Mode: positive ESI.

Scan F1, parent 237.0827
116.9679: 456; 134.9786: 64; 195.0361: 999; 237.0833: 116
Reads as calcium adduct ion (CaC8H21O3S+). tR 61.9 min.

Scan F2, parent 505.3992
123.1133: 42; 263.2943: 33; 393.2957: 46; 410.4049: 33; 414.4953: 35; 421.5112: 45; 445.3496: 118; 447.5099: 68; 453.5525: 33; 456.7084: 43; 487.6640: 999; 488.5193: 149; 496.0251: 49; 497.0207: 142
Tentative composition C30H53N2O4+. A better scan would help confirm this. tR 62.1 min.

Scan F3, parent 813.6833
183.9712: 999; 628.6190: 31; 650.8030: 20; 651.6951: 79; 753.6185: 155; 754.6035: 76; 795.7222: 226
Tentative composition C47H94N2O6P+. A better scan would help confirm this. Much of the strong signal is not assigned to this ion. tR 62.1 min.

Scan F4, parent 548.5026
100.8812: 20; 107.0489: 999 [C7H7O+]; 121.0648: 46 [C8H9O+]; 131.9438: 20; 149.0596: 803 [C9H9O2+]; 163.1116: 92 [C11H15O+]; 167.0698: 137 [C9H11O3+]; 205.1217: 30; 219.1766: 42; 251.0967: 27; 327.9591: 26; 414.3358: 23; 419.3554: 31
[M+NH4]+ of C35H62O3; probably Irganox 1076, CCCCCCCCCCCCCCCCCCOC(=O)CCc1cc(C(C)(C)C)c(O)c(C(C)(C)C)c1 or a near isomer. Likely class: Fatty Acyls. tR 62.2 min.
Possible structures for C35H62O3 [M+NH4]+ (probability): Irganox 1076, CCCCCCCCCCCCCCCCCCOC(=O)CCc1cc(C(C)(C)C)c(O)c(C(C)(C)C)c1, p=0.82; something else, p=0.18

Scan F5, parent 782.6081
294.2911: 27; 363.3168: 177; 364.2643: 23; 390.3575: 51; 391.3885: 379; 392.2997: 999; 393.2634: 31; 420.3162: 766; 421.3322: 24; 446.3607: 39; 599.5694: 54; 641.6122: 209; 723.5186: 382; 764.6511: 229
The ion is C45H85NO7P+. A better scan would help confirm this. tR 62.2 min.

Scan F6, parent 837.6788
146.9819: 214 [C2H5NaO4P+]; 184.0735: 39; 632.6346: 64 [C42H82NO2+]; 654.6153: 999; 655.6284: 35; 778.6079: 568 [C44H86NNaO6P+ loss of C3H9N]; 779.6194: 22; 837.6821: 59 [C47H95N2NaO6P+ (precursor)]
Likely the lipid SM 42:1;O2 (C47H95N2O6P, [M+Na]+). tR 62.2 min.

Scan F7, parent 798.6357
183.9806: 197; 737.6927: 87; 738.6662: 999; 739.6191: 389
Tentative composition C46H89NO7P+. tR 62.3 min.

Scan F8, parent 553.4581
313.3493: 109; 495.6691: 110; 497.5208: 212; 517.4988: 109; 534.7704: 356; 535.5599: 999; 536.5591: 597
The ion is C35H62NaO3+. This ion alone may not settle the call. tR 62.3 min.

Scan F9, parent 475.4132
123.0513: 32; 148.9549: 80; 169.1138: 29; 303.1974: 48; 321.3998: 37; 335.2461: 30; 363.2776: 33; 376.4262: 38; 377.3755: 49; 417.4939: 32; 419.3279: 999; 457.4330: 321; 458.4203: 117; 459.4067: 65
Tentative composition C31H55O3+. A better scan would help confirm this. Much of the strong signal is not assigned to this ion. tR 62.3 min.

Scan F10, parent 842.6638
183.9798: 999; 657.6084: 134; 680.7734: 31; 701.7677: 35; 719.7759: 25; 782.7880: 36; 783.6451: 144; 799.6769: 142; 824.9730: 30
Tentative composition C48H93NO8P+. A better scan would help confirm this. tR 62.3 min.

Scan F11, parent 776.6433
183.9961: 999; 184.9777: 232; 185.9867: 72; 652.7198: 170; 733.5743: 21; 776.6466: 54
Tentative composition C44H89NO7P+. What was isolated is the M+2 isotope of that ion. tR 62.5 min.

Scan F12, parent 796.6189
146.9818: 665 [C2H5NaO4P+]; 164.0083: 28; 184.0734: 651; 264.2687: 21; 265.2531: 20; 591.5708: 544; 613.5538: 283; 633.5822: 29; 655.5645: 38; 736.5354: 20; 737.5455: 999 [C41H79NaO7P+ loss of C3H9N]; 796.6182: 94 [C44H88NNaO7P+ (precursor)]
Tentative composition C44H88NNaO7P+. Likely class: Glycerophospholipids. tR 62.5 min.

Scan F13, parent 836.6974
146.9817: 30; 184.0733: 60; 264.2686: 93 [C18H34N+]; 280.2998: 184 [C19H38N+]; 292.2999: 999 [C20H38N+]; 294.3151: 21; 310.3104: 99 [C20H40NO+]; 644.6349: 31; 652.6005: 33; 653.6053: 150 [C41H81O5+]; 656.6343: 131 [C44H82NO2+]; 658.6498: 69 [C44H84NO2+]; 674.6443: 29; 777.5972: 55
A weak lead: HexCer 44:3;O2, C50H93NO8, [M+H]+. tR 62.6 min.

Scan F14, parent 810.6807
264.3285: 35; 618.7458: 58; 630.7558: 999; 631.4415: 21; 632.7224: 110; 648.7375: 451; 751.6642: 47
Tentative composition C48H92NO8+. A better scan would help confirm this. Much of the strong signal is not assigned to this ion. tR 62.7 min.

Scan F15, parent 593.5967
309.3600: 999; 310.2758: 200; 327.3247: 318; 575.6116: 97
Tentative composition C38H77N2O2+. A better scan would help confirm this. Much of the strong signal is not assigned to this ion. tR 62.7 min.

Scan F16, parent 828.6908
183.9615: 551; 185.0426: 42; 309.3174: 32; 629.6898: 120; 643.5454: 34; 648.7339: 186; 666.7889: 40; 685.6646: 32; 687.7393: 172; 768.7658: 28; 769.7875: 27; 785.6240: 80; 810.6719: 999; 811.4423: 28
Tentative composition C48H94NO9+. tR 62.7 min.

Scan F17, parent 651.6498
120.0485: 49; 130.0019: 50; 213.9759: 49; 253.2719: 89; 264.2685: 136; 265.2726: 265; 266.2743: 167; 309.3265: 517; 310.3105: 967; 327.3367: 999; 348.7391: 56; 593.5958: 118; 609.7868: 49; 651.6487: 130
Reads as inorganic or metal-containing ion. A better scan would help confirm this. tR 62.7 min.

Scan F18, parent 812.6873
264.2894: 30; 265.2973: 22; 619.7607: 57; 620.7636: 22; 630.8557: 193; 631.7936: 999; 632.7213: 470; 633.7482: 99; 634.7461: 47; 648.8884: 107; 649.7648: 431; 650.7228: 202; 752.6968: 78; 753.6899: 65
Tentative composition C48H95NO6P+. This ion alone may not settle the call. Much of the strong signal is not assigned to this ion. tR 62.8 min.

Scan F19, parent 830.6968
184.0264: 184; 414.3676: 33; 442.4459: 65; 446.4757: 34; 631.6915: 93; 645.6534: 98 [C44H85O2+]; 650.7922: 69; 689.7559: 158; 707.7429: 91; 770.7958: 36; 771.7993: 42; 787.6567: 999 [C46H92O7P+ loss of C2H5N]; 788.6699: 29; 812.7878: 276
The ion is C48H97NO7P+. Likely class: Glycerophospholipids. A better scan would help confirm this. tR 62.8 min.

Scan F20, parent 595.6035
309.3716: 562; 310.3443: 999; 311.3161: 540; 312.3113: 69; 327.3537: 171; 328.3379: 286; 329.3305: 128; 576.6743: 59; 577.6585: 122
Tentative composition C38H77N2O2+. What was isolated is the M+2 isotope of that ion. tR 62.8 min.

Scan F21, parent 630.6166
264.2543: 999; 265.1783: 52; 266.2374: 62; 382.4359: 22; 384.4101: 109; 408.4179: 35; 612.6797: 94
Tentative composition C42H80NO2+. A better scan would help confirm this. Much of the strong signal is not assigned to this ion. tR 62.9 min.

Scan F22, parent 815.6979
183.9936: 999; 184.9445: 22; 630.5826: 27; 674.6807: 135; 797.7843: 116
Tentative composition C47H96N2O6P+. A better scan would help confirm this. tR 63.1 min.

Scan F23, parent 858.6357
385.2894: 181 [C29H37+]; 474.4409: 999 [C32H58O2+•]; 717.7453: 22; 840.7002: 112
A weak lead: PE 46:6, C51H90NO8P, [M+H-H2O]+. tR 63.1 min.

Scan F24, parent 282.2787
95.0853: 74 [C7H11+]; 97.1010: 127 [C7H13+]; 109.1012: 74 [C8H13+]; 111.1168: 95 [C8H15+]; 114.0914: 106 [C6H12NO+]; 121.1012: 76 [C9H13+]; 128.1071: 88 [C7H14NO+]; 135.1170: 114 [C10H15+]; 142.1228: 61 [C8H16NO+]; 149.1326: 107 [C11H17+]; 163.1483: 72; 247.2424: 339 [C18H31+ loss of H2O + NH3]; 265.2528: 313 [C18H33O+ loss of NH3]; 282.2795: 999 [C18H36NO+ (precursor)]
A weak lead: FA 18:1 amide, C18H35NO, [M+H]+. tR 63.2 min.

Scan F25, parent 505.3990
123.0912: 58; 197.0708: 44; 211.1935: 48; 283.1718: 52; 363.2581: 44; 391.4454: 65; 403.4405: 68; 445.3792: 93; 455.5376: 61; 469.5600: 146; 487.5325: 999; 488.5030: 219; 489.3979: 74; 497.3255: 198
Tentative composition C30H53N2O4+. A better scan would help confirm this. tR 63.3 min.

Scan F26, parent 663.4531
439.2029: 137 [C26H32O4P+]; 495.2654: 999 [C30H40O4P+]; 551.3283: 737 [C34H48O4P+]; 607.3909: 200 [C38H56O4P+ loss of C4H8]; 663.4528: 22 [C42H64O4P+ (precursor)]
[M+H]+ of C42H63O4P; probably Tris(2,4-di-tert-butylphenyl)phosphate, CC(C)(C)c1ccc(OP(=O)(Oc2ccc(C(C)(C)C)cc2C(C)(C)C)Oc2ccc(C(C)(C)C)cc2C(C)(C)C)c(C(C)(C)C)c1 or a near isomer. Likely class: Organic phosphoric acids and derivatives. tR 63.3 min.
Possible structures for C42H63O4P [M+H]+ (probability): Tris(2,4-di-tert-butylphenyl)phosphate, CC(C)(C)c1ccc(OP(=O)(Oc2ccc(C(C)(C)C)cc2C(C)(C)C)Oc2ccc(C(C)(C)C)cc2C(C)(C)C)c(C(C)(C)C)c1, p=0.40; tris(3,5-ditert-butylphenyl) phosphate, CC(C)(C)c1cc(OP(=O)(Oc2cc(C(C)(C)C)cc(C(C)(C)C)c2)Oc2cc(C(C)(C)C)cc(C(C)(C)C)c2)cc(C(C)(C)C)c1, p=0.04; something else, p=0.56

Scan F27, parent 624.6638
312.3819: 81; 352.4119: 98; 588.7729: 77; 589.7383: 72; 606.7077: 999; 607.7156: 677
Tentative composition C41H86NO2+. A better scan would help confirm this. tR 63.3 min.

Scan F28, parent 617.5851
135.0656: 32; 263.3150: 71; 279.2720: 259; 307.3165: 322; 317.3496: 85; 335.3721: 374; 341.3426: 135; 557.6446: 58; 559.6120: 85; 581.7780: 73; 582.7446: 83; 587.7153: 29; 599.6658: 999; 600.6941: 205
Tentative composition C41H77O3+. A better scan would help confirm this. Much of the strong signal is not assigned to this ion. tR 63.4 min.

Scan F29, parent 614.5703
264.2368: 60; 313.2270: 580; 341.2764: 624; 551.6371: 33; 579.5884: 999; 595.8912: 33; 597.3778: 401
Tentative composition C37H76NO5+. A better scan would help confirm this. Much of the strong signal is not assigned to this ion. tR 63.4 min.

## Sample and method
Sample origin: Homo sapiens
Acquired on: LTQ Orbitrap Velos
Material: Calu-3 2B4 cells
Treatment: MERS-CoV expressing RFP infection
Time: 7 hours
Method: lipidomics, positive mode
Study: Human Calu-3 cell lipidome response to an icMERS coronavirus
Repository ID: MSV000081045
